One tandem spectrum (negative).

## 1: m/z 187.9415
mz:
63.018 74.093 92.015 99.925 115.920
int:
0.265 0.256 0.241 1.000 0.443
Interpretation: Likely inorganic or metal-containing ion. Estimated probability 0.80. Retention time: 197 s. Energy setting: 57.

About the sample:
Instrument: Thermo Q Exactive HF hybrid Orbitrap
Study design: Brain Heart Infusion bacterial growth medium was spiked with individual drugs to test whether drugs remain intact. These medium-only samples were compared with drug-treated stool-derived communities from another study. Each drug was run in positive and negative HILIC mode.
This injection: dose: 20 µM; material: bacterial growth medium; run type: medium control; medium: Brain Heart Infusion; treatment: vehicle (DMSO)
Project: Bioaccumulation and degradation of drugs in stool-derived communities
